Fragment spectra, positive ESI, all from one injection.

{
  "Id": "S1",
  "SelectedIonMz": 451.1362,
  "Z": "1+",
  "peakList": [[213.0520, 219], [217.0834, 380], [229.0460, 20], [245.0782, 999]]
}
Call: C23H24NaO8+; most likely C23H24O8 as [M+Na]+. No structure assigned. (p = 0.87). tR 318 s.
Annotated peaks: 213.0520 C11H10NaO3+; 217.0834 C11H14NaO3+; 245.0782 C12H14NaO4+

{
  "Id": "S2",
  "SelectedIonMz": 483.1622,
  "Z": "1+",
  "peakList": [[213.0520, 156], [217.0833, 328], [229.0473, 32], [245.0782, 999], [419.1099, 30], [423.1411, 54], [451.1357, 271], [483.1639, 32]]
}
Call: Tentative composition C24H28NaO9+. (p = 0.62). tR 321 s.
Annotated peaks: 213.0520 C11H10NaO3+; 217.0833 C11H14NaO3+; 245.0782 C12H14NaO4+; 423.1411 C22H24NaO7+ (C2H4O2 lost); 483.1639 C24H28NaO9+ (precursor)
Structure candidates for C24H28O9 [M+Na]+, most likely first: COC(=O)C=CC1=CC2C(=O)C(OC)(OC)C1C(C(=O)OC)C2c1ccc(OC)c(OC)c1: 0.36; not listed: 0.64

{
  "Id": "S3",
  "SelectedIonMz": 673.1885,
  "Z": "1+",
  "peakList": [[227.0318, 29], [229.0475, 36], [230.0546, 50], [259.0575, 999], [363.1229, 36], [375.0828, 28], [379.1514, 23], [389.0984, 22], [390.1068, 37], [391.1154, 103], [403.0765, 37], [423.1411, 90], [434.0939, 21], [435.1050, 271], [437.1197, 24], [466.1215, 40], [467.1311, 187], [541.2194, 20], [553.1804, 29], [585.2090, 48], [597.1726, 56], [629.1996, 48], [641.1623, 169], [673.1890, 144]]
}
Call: Tentative composition C34H34NaO13+. (p = 0.68). tR 322 s.
Annotated peaks: 259.0575 C12H12NaO5+; 391.1154 C21H20NaO6+; 423.1411 C22H24NaO7+; 435.1050 C22H20NaO8+; 467.1311 C23H24NaO9+; 585.2090 C32H34NaO9+ (C2O4 lost); 597.1726 C32H30NaO10+ (C2H4O3 lost); 629.1996 C33H34NaO11+ (CO2 lost); 641.1623 C33H30NaO12+ (CH4O lost); 673.1890 C34H34NaO13+ (precursor)

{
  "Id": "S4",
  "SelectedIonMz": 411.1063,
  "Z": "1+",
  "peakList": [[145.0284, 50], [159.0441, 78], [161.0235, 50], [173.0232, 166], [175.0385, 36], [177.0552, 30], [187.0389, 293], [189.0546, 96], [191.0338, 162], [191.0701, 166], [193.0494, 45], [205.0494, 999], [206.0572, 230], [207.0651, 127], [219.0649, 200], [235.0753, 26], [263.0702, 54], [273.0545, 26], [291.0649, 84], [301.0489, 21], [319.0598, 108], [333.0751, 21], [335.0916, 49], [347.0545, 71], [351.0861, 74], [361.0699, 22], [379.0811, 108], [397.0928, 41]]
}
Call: Tentative composition C22H19O8+. (p = 0.52). tR 322 s.
Annotated peaks: 145.0284 C9H5O2+; 159.0441 C10H7O2+; 161.0235 C9H5O3+; 187.0389 C11H7O3+; 189.0546 C11H9O3+; 191.0338 C10H7O4+; 191.0701 C11H11O3+; 193.0494 C10H9O4+; 205.0494 C11H9O4+; 206.0572 C11H10O4+•; 207.0651 C11H11O4+; 219.0649 C12H11O4+ (C10H8O4 lost); 263.0702 C17H11O3+ (C5H8O5 lost); 291.0649 C18H11O4+ (C4H8O4 lost); 319.0598 C19H11O5+ (C3H8O3 lost); 335.0916 C20H15O5+ (C2H4O3 lost); 351.0861 C20H15O6+ (C2H4O2 lost); 379.0811 C21H15O7+ (CH4O lost); 397.0928 C21H17O8+ (CH2 lost)

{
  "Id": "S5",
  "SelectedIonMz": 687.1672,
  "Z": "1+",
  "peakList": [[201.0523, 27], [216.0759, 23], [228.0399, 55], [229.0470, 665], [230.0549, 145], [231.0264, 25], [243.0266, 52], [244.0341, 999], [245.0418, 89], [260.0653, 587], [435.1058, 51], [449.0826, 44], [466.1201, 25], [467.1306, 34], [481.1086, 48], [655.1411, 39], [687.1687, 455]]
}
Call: C34H32NaO14+; most likely C34H32O14 as [M+Na]+. No structure assigned. (p = 0.79). tR 324 s.
Annotated peaks: 229.0470 C11H10NaO4+; 230.0549 C11H11NaO4+•; 243.0266 C11H8NaO5+; 244.0341 C11H9NaO5+•; 245.0418 C11H10NaO5+; 260.0653 C12H13NaO5+•; 435.1058 C22H20NaO8+; 481.1086 C32H17O5+; 687.1687 C34H32NaO14+ (precursor)

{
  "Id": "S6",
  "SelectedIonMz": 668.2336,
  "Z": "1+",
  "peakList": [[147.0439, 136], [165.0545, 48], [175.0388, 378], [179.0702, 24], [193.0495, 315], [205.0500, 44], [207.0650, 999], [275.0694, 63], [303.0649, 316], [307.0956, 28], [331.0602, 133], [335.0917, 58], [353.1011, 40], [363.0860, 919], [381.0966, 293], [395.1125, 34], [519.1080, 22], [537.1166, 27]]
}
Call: Tentative composition C34H38NO13+. Another ion of the same compound would help confirm this. (p = 0.60). tR 324 s.
Annotated peaks: 147.0439 C9H7O2+; 165.0545 C9H9O3+; 175.0388 C10H7O3+; 193.0495 C10H9O4+; 205.0500 C11H9O4+; 207.0650 C11H11O4+; 303.0649 C19H11O4+; 331.0602 C20H11O5+; 335.0917 C20H15O5+; 363.0860 C21H15O6+; 381.0966 C21H17O7+

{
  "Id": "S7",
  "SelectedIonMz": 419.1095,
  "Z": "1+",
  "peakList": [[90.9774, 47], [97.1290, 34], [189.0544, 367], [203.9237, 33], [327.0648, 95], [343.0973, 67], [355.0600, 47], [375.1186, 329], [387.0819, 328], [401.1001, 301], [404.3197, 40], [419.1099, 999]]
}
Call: C22H20NaO7+; most likely C22H20O7 as [M+Na]+. No structure assigned. (p = 0.82). tR 325 s.
Annotated peaks: 189.0544 C11H9O3+; 327.0648 C21H11O4+ (CH9NaO3 lost); 343.0973 C22H15O4+ (H5NaO3 lost); 401.1001 C22H18NaO6+ (H2O lost); 419.1099 C22H20NaO7+ (precursor)

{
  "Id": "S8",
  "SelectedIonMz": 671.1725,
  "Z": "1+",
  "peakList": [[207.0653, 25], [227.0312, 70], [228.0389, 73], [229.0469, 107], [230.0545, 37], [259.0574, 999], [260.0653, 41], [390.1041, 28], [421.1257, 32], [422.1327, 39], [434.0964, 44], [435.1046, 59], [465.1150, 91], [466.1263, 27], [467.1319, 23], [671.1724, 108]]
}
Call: Tentative composition C34H32NaO13+. (p = 0.66). tR 326 s.
Annotated peaks: 227.0312 C11H8NaO4+; 229.0469 C11H10NaO4+; 259.0574 C12H12NaO5+; 435.1046 C22H20NaO8+; 671.1724 C34H32NaO13+ (precursor)

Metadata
Organism: Stachytarpheta cayennensis
Instrument: Q Exactive
Preparation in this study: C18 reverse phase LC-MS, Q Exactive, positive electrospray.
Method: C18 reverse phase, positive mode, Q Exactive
Extract: methanol-water (4:1)
Material: plant
Latitude and longitude as deposited: 21.63 N, 158.04 W
Dataset: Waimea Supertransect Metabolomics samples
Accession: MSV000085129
